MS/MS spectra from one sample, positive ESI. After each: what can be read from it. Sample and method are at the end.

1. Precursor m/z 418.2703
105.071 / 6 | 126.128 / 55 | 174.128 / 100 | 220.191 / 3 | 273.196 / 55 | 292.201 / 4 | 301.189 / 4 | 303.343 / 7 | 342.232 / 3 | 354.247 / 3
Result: Small ions: 174.128 C12H16N+, 126.128 C8H16N+, 105.071 C8H9+. Candidate ion formulas, none certain: C23H36N3O4+ (74% of fragment height). The first would be C23H35N3O4 as [M+H]+. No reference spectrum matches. It comes off at 3.8 min.

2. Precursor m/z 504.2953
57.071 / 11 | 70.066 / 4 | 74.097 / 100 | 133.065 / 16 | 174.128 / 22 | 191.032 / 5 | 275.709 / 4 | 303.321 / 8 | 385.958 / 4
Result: Small ions: 174.128 C12H16N+, 133.065 C9H9O+, 74.097 C4H12N+. Candidate ion formulas, none certain: C28H42NO7+ (62% of fragment height). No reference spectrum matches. It comes off at 4.3 min.

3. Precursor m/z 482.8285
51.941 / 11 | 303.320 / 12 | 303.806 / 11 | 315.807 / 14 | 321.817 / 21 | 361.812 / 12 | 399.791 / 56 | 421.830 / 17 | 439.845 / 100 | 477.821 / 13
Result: Reads as inorganic or metal-containing ion. Confidence 0.80. It comes off at 3.8 min.

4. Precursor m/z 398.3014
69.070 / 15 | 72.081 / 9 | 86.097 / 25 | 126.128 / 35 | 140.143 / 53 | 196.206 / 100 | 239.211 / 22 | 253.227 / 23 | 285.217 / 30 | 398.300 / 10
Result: Small ions: 140.143 C9H18N+, 126.128 C8H16N+, 86.097 C5H12N+, 69.070 C5H9+. Candidate ion formulas, none certain: C21H40N3O4+ (43% of fragment height). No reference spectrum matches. It comes off at 3.8 min.

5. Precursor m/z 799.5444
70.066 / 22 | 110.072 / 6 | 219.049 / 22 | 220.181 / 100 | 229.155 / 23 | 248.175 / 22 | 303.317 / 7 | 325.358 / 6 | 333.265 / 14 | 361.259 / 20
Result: Small ions: 110.072 C5H8N3+, 70.066 C4H8N+. Formula: undetermined. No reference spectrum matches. It comes off at 3.8 min.

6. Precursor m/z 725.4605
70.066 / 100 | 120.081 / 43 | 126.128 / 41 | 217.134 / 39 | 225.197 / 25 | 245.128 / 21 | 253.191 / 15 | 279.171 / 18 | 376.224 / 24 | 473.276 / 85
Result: Small ions: 126.128 C8H16N+, 120.081 C8H10N+, 70.066 C4H8N+. Formula: undetermined. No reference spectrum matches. It comes off at 3.9 min.

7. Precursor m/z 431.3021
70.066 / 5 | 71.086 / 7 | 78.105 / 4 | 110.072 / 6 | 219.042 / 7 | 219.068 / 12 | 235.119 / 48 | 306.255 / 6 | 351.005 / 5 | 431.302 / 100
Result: Small ions: 110.072 C5H8N3+, 71.086 C5H11+, 70.066 C4H8N+. Formula: undetermined. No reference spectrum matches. It comes off at 3.8 min.

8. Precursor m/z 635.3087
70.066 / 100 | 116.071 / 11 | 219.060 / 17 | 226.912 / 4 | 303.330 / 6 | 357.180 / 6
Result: Small ions: 116.071 C5H10NO2+, 70.066 C4H8N+. Formula: undetermined. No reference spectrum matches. It comes off at 3.9 min.

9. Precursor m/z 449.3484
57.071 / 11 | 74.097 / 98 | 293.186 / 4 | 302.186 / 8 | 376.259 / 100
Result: Small ions: 74.097 C4H12N+. Candidate ion formulas, none certain: C25H45N4O3+ (79% of fragment height). The first would be C25H44N4O3 as [M+H]+. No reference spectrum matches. It comes off at 4.3 min.

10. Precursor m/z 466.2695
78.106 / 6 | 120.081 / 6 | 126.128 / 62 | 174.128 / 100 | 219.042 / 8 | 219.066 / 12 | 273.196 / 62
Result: C27H36N3O4+; most likely C27H35N3O4 as [M+H]+. No structure assigned. Confidence 0.72. It comes off at 4.2 min.

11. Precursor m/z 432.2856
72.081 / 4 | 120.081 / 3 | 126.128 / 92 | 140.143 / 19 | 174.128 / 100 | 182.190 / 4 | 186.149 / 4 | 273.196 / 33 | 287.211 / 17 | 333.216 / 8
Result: Best ion formula, uncertain: C24H38N3O4+. Confidence 0.61. It comes off at 4.2 min.

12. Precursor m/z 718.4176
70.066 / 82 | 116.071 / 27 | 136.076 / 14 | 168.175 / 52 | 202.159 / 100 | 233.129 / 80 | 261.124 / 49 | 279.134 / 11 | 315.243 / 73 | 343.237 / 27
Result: Small ions: 136.076 C8H10NO+, 116.071 C5H10NO2+, 70.066 C4H8N+. Formula: undetermined. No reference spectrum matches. It comes off at 4.2 min.

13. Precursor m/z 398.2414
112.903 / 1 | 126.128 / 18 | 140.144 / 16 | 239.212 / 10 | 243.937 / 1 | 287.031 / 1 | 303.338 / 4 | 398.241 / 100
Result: [M+Na]+ of C21H33N3O3, probably CC(C)(C)C(=O)Nc1cc(NC(=O)C(C)(C)C)cc(NC(=O)C(C)(C)C)c1. Likely class: Benzene and substituted derivatives. This ion alone may not settle the call. Confidence 0.70. It comes off at 4.2 min.

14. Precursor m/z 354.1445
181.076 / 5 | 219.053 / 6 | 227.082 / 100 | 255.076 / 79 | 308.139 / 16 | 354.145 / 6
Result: Mass differences fit CH2O2 to 308.139. [M+H]+ of C19H19N3O4, probably CC(=O)c1nc(C(=O)NC(C(=O)O)C(C)C)cc2c1[nH]c1ccccc12. Likely class: Harmala alkaloids. Confidence 0.73. It comes off at 4.2 min.
Possible structures for C19H19N3O4 [M+H]+ (probability): CC(=O)c1nc(C(=O)NC(C(=O)O)C(C)C)cc2c1[nH]c1ccccc12 0.73; none of these 0.27

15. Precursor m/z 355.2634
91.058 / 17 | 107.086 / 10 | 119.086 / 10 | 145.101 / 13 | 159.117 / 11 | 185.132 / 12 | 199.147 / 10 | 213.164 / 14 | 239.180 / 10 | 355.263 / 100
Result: The ion is C24H35O2+. Likely class: Steroids and steroid derivatives. Confidence 1.00. It comes off at 3.9 min.
Possible structures for C24H38O4 [M+H-2H2O]+ (probability): Apocholic acid, CC(CCC(=O)O)C1CCC2=C3CCC4CC(O)CCC4(C)C3CC(O)C21C 0.45; CC(CCC(=O)O)C1CCC2C3C(O)CC4CCC=CC4(C)C3CC(O)C12C 0.20; none of these 0.35

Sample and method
Source: Staphylococcus
Mass spectrometer: Q Exactive HF
Preparation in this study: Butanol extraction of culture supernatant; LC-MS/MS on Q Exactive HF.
Medium: TSB
Data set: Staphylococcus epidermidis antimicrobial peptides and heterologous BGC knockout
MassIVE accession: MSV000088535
